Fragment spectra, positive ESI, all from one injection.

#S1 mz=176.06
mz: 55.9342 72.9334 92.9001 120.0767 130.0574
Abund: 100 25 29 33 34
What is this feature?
Likely inorganic or metal-containing ion. This scan alone may not settle the call. Observed at 5.3 min.

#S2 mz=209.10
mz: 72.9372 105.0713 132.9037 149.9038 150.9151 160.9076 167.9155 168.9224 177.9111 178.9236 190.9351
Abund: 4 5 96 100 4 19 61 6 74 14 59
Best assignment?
Likely inorganic or metal-containing ion. Observed at 5.3 min.

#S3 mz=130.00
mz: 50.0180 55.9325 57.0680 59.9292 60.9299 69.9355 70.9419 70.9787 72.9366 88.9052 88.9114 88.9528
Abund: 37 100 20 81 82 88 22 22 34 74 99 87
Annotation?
Likely inorganic or metal-containing ion. This scan alone may not settle the call. Observed at 5.3 min.

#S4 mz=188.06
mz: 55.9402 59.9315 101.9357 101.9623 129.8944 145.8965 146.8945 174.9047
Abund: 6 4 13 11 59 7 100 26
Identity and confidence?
Likely inorganic or metal-containing ion. Observed at 5.3 min.

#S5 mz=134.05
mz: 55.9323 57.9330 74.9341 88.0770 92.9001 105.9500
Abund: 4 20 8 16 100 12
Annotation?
Likely inorganic or metal-containing ion. Observed at 5.3 min.

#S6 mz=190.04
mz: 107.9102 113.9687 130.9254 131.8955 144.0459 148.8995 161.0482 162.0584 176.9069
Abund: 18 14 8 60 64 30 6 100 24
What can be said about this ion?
Likely inorganic or metal-containing ion. This scan alone may not settle the call. Observed at 5.3 min.

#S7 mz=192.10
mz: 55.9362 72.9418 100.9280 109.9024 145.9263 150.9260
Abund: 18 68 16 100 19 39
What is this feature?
Likely inorganic or metal-containing ion. This scan alone may not settle the call. Observed at 5.3 min.

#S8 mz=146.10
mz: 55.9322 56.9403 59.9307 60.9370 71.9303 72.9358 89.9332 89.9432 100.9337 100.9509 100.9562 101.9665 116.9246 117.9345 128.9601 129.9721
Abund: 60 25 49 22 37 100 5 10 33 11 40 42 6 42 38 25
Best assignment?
Likely inorganic or metal-containing ion. Observed at 5.3 min.

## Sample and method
MS platform: ABI Sciex 5600 TripleTOF
Run type: standard
This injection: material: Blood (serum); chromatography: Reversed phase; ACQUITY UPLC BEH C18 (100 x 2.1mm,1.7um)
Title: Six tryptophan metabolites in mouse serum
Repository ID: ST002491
